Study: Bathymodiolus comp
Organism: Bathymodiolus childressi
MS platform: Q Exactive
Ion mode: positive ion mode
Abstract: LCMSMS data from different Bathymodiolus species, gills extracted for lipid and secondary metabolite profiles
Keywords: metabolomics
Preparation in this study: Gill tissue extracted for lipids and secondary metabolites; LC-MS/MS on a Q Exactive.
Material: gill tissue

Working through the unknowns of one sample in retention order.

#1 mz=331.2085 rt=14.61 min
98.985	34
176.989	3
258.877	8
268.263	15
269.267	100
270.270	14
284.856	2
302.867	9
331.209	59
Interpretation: Composition C15H32NaO6+; not identified further. Another ion of the same compound would help confirm this. Much of the strong signal is not assigned to this ion.

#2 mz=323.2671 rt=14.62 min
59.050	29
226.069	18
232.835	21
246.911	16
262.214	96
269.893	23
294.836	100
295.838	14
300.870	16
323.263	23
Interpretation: Tentative composition C17H36N2NaO2+. Much of the strong signal is not assigned to this ion.

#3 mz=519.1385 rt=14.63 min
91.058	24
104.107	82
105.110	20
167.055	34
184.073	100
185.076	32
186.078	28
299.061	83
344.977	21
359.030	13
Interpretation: Likely metal adduct ion. Confidence 0.97.

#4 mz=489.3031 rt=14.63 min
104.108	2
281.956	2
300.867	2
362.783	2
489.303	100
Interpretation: Composition C23H46NaO9+; not identified further. Another ion of the same compound would help confirm this.

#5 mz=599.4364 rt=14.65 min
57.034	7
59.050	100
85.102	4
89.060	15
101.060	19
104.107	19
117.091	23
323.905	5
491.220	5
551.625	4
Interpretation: [M+H]+ of C30H62O11; a weak lead is CC(O)COC(C)COC(C)COC(C)COC(C)COCC(C)OCC(C)OCC(C)OCC(C)OCC(C)O or something close to it. Class: Organooxygen compounds. Confidence 0.52.
Structure candidates for C30H62O11 [M+H]+, most likely first: PPG (10), CC(O)COC(C)COC(C)COC(C)COC(C)COC(C)COC(C)COC(C)COC(C)COC(C)CO, p=0.30 | CC(O)COC(C)COC(C)COC(C)COC(C)COCC(C)OCC(C)OCC(C)OCC(C)OCC(C)O, p=0.13 | none of these, p=0.57
Annotated peaks: 117.091 C6H13O2+ | 101.060 C5H9O2+ | 89.060 C4H9O2+ | 85.102 C6H13+ | 59.050 C3H7O+ | 57.034 C3H5O+

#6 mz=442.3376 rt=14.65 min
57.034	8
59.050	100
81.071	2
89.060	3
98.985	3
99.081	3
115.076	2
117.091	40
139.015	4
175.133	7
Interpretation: Likely PPG (7), CC(O)COC(C)COC(C)COC(C)COC(C)COC(C)COC(C)CO (C21H44O8, [M+NH4]+). Class: Organooxygen compounds. Confidence 0.84.
Structure candidates for C21H44O8 [M+NH4]+, most likely first: PPG (7), CC(O)COC(C)COC(C)COC(C)COC(C)COC(C)COC(C)CO, p=0.84 | CC(O)COCC(C)OCC(C)OCC(C)OCC(C)OCC(C)OCC(C)O, p=0.03 | none of these, p=0.13
Annotated peaks: 175.133 C9H19O3+ | 117.091 C6H13O2+ | 59.050 C3H7O+ | 57.034 C3H5O+

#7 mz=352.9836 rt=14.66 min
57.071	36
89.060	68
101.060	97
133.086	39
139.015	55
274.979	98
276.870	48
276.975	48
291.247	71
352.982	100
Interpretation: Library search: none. Formula: undetermined. Fragments with one fitting formula: 133.086 C6H13O3+, 101.060 C5H9O2+, 89.060 C4H9O2+, 57.071 C4H9+. Possible markers: 133.086 (polyethylene glycol unit), 89.060 (polyethylene glycol unit).

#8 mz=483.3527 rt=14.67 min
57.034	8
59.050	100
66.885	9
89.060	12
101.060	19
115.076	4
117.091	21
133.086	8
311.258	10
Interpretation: Likely PPG (8), CC(O)COC(C)COC(C)COC(C)COC(C)COC(C)COC(C)COC(C)CO or a close isomer (C24H50O9, [M+H]+). Class: Organooxygen compounds. Confidence 0.90.
Structure candidates for C24H50O9 [M+H]+, most likely first: PPG (8), CC(O)COC(C)COC(C)COC(C)COC(C)COC(C)COC(C)COC(C)CO, p=0.22 | CC(O)COC(C)COC(C)COC(C)COCC(C)OCC(C)OCC(C)OCC(C)O, p=0.12 | none of these, p=0.66
Annotated peaks: 133.086 C6H13O3+ | 117.091 C6H13O2+ | 101.060 C5H9O2+ | 89.060 C4H9O2+ | 59.050 C3H7O+ | 57.034 C3H5O+

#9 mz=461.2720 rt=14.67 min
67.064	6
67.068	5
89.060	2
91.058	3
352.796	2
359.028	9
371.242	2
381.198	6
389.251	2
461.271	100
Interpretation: Tentative composition C21H42NaO9+. This spectrum alone may not be enough to confirm it.

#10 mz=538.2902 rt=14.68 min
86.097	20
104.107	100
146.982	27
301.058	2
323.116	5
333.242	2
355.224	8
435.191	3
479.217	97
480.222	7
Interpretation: Tentatively the lipid LPC 18:4 (C26H46NO7P, [M+Na]+). Confidence 0.59.
Annotated peaks: 479.217 C23H37NaO7P+ loss of C3H9N | 146.982 C2H5NaO4P+ | 104.107 C5H14NO+ | 86.097 C5H12N+

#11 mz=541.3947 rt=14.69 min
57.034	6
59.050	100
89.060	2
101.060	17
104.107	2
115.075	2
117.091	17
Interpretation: Likely PPG (9), CC(O)COC(C)COC(C)COC(C)COC(C)COC(C)COC(C)COC(C)COC(C)CO (C27H56O10, [M+H]+). Class: Organooxygen compounds. Confidence 0.71.
Structure candidates for C27H56O10 [M+H]+, most likely first: PPG (9), CC(O)COC(C)COC(C)COC(C)COC(C)COC(C)COC(C)COC(C)COC(C)CO, p=0.71 | none of these, p=0.29
Annotated peaks: 117.091 C6H13O2+ | 101.060 C5H9O2+ | 59.050 C3H7O+ | 57.034 C3H5O+

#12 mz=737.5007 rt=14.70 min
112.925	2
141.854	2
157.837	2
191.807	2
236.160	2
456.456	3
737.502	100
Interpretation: Tentative composition C36H74NaO13+. Another ion of the same compound would help confirm this.

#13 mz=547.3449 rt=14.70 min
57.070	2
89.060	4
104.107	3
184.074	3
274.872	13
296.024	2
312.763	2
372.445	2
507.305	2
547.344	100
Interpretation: Tentative composition C26H52NaO10+. Another ion of the same compound would help confirm this.

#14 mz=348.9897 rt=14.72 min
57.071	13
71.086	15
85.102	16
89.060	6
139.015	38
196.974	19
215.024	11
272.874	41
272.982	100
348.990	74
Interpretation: Likely Tris(1-chloro-2-propyl)phosphate, CC(CCl)OP(=O)(OC(C)CCl)OC(C)CCl or a close isomer (C9H18Cl3O4P, [M+Na]+). Confidence 0.81.
Structure candidates for C9H18Cl3O4P [M+Na]+, most likely first: Tris(1-chloro-2-propyl)phosphate, CC(CCl)OP(=O)(OC(C)CCl)OC(C)CCl, p=0.47 | Tris(3-chloropropyl) phosphate, O=P(OCCCCl)(OCCCCl)OCCCCl, p=0.09 | Tris(2-chloropropyl) phosphate, CC(Cl)COP(=O)(OCC(C)Cl)OCC(C)Cl, p=0.06 | bis(1-chloropropan-2-yl) 2-chloropropyl phosphate, CC(Cl)COP(=O)(OC(C)CCl)OC(C)CCl, p=0.05 | none of these, p=0.33
Annotated peaks: 348.990 C9H18Cl3NaO4P+ (precursor) | 85.102 C6H13+ | 71.086 C5H11+ | 57.071 C4H9+

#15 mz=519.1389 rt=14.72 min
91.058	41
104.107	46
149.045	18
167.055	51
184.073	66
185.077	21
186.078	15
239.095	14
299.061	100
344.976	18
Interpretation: Likely metal adduct ion. Confidence 0.97.

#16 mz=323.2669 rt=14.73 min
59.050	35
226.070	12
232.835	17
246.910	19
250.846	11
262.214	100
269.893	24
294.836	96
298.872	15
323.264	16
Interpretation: Tentative composition C17H36N2NaO2+. Much of the strong signal is not assigned to this ion.

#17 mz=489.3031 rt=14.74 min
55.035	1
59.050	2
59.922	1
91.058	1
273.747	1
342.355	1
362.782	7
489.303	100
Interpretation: Composition C23H46NaO9+; not identified further. Another ion of the same compound would help confirm this.

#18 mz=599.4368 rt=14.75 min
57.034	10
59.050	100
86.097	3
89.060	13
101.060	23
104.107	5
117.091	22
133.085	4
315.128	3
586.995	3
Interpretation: [M+H]+ of C30H62O11; a weak lead is CC(O)COC(C)COC(C)COC(C)COC(C)COCC(C)OCC(C)OCC(C)OCC(C)OCC(C)O or something close to it. Class: Organooxygen compounds. Confidence 0.52.
Structure candidates for C30H62O11 [M+H]+, most likely first: PPG (10), CC(O)COC(C)COC(C)COC(C)COC(C)COC(C)COC(C)COC(C)COC(C)COC(C)CO, p=0.30 | CC(O)COC(C)COC(C)COC(C)COC(C)COCC(C)OCC(C)OCC(C)OCC(C)OCC(C)O, p=0.13 | none of these, p=0.57
Annotated peaks: 117.091 C6H13O2+ | 101.060 C5H9O2+ | 89.060 C4H9O2+ | 59.050 C3H7O+ | 57.034 C3H5O+

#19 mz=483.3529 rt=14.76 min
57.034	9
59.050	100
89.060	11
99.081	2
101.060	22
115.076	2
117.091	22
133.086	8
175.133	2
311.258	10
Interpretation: Tentatively PPG (8), CC(O)COC(C)COC(C)COC(C)COC(C)COC(C)COC(C)COC(C)CO (C24H50O9, [M+H]+). Class: Organooxygen compounds. Confidence 0.57.
Structure candidates for C24H50O9 [M+H]+, most likely first: PPG (8), CC(O)COC(C)COC(C)COC(C)COC(C)COC(C)COC(C)COC(C)CO, p=0.57 | none of these, p=0.43
Annotated peaks: 133.086 C6H13O3+ | 117.091 C6H13O2+ | 101.060 C5H9O2+ | 89.060 C4H9O2+ | 59.050 C3H7O+ | 57.034 C3H5O+

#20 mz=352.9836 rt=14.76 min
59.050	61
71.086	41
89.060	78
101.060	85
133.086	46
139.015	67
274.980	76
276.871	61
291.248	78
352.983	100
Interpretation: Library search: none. Formula: undetermined. Fragments with one fitting formula: 133.086 C6H13O3+, 101.060 C5H9O2+, 89.060 C4H9O2+, 71.086 C5H11+, 59.050 C3H7O+. Possible markers: 133.086 (polyethylene glycol unit), 89.060 (polyethylene glycol unit).

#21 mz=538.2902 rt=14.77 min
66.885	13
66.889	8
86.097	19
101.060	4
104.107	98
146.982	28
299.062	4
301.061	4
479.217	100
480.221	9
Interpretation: Tentatively the lipid LPC 18:4 (C26H46NO7P, [M+Na]+). Confidence 0.58.
Annotated peaks: 479.217 C23H37NaO7P+ loss of C3H9N | 146.982 C2H5NaO4P+ | 104.107 C5H14NO+ | 101.060 C5H9O2+ | 86.097 C5H12N+

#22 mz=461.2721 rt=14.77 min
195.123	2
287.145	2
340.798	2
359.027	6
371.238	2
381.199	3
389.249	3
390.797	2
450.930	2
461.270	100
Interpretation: Likely siloxane background ion. A better scan would help confirm this. Confidence 0.93.

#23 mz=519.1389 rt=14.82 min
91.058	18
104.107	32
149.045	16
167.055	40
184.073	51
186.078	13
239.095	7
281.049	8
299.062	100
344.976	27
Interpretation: Likely siloxane background ion. Confidence 0.95.

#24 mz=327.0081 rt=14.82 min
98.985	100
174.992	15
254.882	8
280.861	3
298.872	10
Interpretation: Tentative composition C9H19Cl3O4P+. Confidence 0.66.
Structure candidates for C9H18Cl3O4P [M+H]+, most likely first: Tris(1-chloro-2-propyl)phosphate, CC(CCl)OP(=O)(OC(C)CCl)OC(C)CCl, p=0.22 | none of these, p=0.78

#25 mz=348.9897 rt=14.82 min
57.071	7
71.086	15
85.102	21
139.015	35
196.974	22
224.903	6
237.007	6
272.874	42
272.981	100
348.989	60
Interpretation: Composition C9H18Cl3NaO4P+; not identified further.

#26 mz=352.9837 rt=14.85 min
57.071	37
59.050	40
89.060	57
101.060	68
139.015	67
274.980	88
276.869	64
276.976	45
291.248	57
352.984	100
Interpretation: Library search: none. Formula: undetermined. Fragments with one fitting formula: 101.060 C5H9O2+, 89.060 C4H9O2+, 59.050 C3H7O+, 57.071 C4H9+. Possible markers: 89.060 (polyethylene glycol unit).

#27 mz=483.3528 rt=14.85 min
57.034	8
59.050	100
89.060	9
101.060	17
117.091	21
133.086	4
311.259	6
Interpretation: Tentatively PPG (8), CC(O)COC(C)COC(C)COC(C)COC(C)COC(C)COC(C)COC(C)CO (C24H50O9, [M+H]+). Class: Organooxygen compounds. Confidence 0.58.
Structure candidates for C24H50O9 [M+H]+, most likely first: PPG (8), CC(O)COC(C)COC(C)COC(C)COC(C)COC(C)COC(C)COC(C)CO, p=0.58 | none of these, p=0.42
Annotated peaks: 117.091 C6H13O2+ | 101.060 C5H9O2+ | 89.060 C4H9O2+ | 59.050 C3H7O+ | 57.034 C3H5O+

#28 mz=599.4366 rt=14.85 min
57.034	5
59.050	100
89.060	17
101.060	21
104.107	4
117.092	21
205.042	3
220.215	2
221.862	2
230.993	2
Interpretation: [M+H]+ of C30H62O11; a weak lead is CC(O)COC(C)COC(C)COC(C)COC(C)COCC(C)OCC(C)OCC(C)OCC(C)OCC(C)O or something close to it. Class: Organooxygen compounds. Confidence 0.52.
Structure candidates for C30H62O11 [M+H]+, most likely first: PPG (10), CC(O)COC(C)COC(C)COC(C)COC(C)COC(C)COC(C)COC(C)COC(C)COC(C)CO, p=0.30 | CC(O)COC(C)COC(C)COC(C)COC(C)COCC(C)OCC(C)OCC(C)OCC(C)OCC(C)O, p=0.13 | none of these, p=0.57
Annotated peaks: 117.092 C6H13O2+ | 101.060 C5H9O2+ | 89.060 C4H9O2+ | 59.050 C3H7O+ | 57.034 C3H5O+

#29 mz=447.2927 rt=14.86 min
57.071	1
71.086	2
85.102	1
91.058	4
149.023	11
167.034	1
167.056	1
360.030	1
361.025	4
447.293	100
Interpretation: Composition C21H44NaO8+; not identified further. Another ion of the same compound would help confirm this.

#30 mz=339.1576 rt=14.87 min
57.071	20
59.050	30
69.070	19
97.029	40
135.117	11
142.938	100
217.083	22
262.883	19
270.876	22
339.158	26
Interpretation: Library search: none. Formula: undetermined. Fragments with one fitting formula: 135.117 C10H15+, 97.029 C5H5O2+, 69.070 C5H9+, 57.071 C4H9+.

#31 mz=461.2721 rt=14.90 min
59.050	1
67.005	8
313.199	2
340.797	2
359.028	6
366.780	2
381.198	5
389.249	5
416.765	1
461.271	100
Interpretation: Likely siloxane background ion. A better scan would help confirm this. Confidence 0.93.

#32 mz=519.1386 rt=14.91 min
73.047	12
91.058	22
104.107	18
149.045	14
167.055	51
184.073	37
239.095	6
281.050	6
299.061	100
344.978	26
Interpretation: Likely siloxane background ion. Confidence 0.95.

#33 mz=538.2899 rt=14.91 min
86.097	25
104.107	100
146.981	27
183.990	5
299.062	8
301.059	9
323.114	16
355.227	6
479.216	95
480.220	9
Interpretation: Tentatively the lipid LPC 18:4 (C26H46NO7P, [M+Na]+). Confidence 0.58.
Annotated peaks: 146.981 C2H5NaO4P+ | 104.107 C5H14NO+ | 86.097 C5H12N+

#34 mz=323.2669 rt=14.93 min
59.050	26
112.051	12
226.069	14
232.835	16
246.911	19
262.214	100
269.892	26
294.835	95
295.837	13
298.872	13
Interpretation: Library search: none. Formula: undetermined. Fragments with one fitting formula: 112.051 C4H6N3O+.
